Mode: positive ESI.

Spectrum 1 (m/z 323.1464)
• 123.041[18%] = C5H8NaO2+
• 135.078[4%] = C7H12NaO+
• 137.057[3%] = C6H10NaO2+
• 165.052[4%] = C7H10NaO3+
• 167.068[2%]
• 167.084[2%]
• 177.088[4%] = C9H14NaO2+
• 193.084[2%]
• 205.083[2%]
• 209.078[53%] = C9H14NaO4+
• 223.093[12%] = C10H16NaO4+
• 235.131[3%]
• 251.089[2%] = C11H16NaO5+ loss of C4H8O
• 263.125[11%] = C13H20NaO4+ loss of C2H4O2
• 323.146[100%] = precursor
Interpretation: Likely formula C15H24O6 ([M+Na]+, ion C15H24NaO6+). Observed at 333 s.

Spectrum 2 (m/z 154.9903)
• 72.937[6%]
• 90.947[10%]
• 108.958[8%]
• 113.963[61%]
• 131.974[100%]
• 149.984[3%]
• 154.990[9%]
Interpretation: Reads as inorganic or metal-containing ion. Observed at 343 s.

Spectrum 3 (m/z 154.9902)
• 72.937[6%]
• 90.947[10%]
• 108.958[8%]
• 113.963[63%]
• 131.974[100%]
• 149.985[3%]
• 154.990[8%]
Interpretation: Reads as inorganic or metal-containing ion. Observed at 344 s.

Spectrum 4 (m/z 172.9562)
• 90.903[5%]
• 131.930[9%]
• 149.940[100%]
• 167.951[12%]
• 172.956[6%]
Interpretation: Reads as inorganic or metal-containing ion. Observed at 348 s.

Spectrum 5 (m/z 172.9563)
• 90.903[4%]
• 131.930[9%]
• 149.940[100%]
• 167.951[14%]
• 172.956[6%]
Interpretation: Reads as inorganic or metal-containing ion. Observed at 354 s.

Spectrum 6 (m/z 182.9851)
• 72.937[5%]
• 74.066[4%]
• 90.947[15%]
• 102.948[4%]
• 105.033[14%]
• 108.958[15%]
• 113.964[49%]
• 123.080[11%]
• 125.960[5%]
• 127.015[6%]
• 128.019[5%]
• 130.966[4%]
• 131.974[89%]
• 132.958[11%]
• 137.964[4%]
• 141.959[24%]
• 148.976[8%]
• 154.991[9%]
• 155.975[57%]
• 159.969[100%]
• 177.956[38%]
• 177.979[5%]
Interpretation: Reads as inorganic or metal-containing ion. Observed at 354 s.

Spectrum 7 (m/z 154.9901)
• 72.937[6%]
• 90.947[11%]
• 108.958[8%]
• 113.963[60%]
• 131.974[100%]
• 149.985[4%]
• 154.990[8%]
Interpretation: Reads as inorganic or metal-containing ion. Observed at 355 s.

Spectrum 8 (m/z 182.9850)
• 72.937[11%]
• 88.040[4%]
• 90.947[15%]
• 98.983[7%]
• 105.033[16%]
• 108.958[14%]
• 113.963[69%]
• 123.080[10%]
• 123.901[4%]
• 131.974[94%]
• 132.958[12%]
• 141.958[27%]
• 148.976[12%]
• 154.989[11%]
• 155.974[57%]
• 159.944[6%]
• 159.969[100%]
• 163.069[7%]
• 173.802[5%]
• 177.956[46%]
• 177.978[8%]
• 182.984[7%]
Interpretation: Reads as inorganic or metal-containing ion. Observed at 357 s.

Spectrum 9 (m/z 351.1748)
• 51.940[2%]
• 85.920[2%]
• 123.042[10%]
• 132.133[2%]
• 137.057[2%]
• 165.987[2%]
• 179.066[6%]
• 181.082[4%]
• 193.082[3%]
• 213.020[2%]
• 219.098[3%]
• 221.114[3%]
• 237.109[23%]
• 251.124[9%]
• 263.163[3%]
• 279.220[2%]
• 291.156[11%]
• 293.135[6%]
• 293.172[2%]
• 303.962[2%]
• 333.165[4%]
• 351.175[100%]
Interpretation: No formula scored well. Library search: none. Observed at 359 s.

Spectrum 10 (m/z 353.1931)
• 78.091[2%]
• 83.979[2%]
• 123.041[14%] = C5H8NaO2+
• 137.058[2%] = C8H9O2+
• 179.104[20%] = C9H16NaO2+
• 181.083[46%] = C8H14NaO3+
• 184.148[2%]
• 195.099[6%] = C9H16NaO3+
• 209.079[3%]
• 221.114[4%] = C11H18NaO3+
• 223.094[20%] = C10H16NaO4+
• 231.757[3%]
• 235.131[17%]
• 237.109[4%] = C11H18NaO4+
• 273.184[4%]
• 279.158[3%] = C16H23O4+ loss of CH7NaO2
• 291.193[17%] = C16H28NaO3+ loss of CH2O3
• 293.137[4%]
• 293.173[8%]
• 295.151[10%] = C14H24NaO5+ loss of C3H6O
• 335.184[6%]
• 353.193[100%] = precursor
Interpretation: Likely formula C17H30O6 ([M+Na]+, ion C17H30NaO6+). Observed at 363 s.

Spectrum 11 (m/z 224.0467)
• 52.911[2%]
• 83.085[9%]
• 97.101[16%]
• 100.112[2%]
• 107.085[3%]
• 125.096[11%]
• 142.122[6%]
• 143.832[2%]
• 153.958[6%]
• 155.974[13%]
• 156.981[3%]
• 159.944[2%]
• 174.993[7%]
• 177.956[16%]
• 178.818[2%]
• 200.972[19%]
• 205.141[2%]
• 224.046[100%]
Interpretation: Reads as inorganic or metal-containing ion. Observed at 366 s.

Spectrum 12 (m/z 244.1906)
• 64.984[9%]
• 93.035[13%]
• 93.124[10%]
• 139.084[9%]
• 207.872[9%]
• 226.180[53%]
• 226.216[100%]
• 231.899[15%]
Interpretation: Ion formula probably C13H26NO3+. Observed at 386 s.

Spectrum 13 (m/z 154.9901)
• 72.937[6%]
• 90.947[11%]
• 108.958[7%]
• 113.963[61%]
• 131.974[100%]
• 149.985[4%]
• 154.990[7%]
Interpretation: Reads as inorganic or metal-containing ion. Observed at 387 s.

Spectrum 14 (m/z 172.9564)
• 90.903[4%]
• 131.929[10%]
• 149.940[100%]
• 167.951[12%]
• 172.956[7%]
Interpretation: Reads as inorganic or metal-containing ion. Observed at 394 s.

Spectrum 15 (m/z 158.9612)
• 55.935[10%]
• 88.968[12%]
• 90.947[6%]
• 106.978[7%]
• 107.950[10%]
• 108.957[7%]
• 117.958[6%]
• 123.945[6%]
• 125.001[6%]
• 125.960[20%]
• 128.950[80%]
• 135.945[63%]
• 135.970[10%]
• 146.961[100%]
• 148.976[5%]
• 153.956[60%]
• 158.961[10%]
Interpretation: Reads as inorganic or metal-containing ion. Observed at 396 s.

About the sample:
Acquired on: LTQ Orbitrap Elite
Study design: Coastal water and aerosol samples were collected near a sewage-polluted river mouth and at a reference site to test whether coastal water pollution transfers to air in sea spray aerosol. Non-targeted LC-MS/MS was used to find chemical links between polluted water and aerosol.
Run type: blank
Data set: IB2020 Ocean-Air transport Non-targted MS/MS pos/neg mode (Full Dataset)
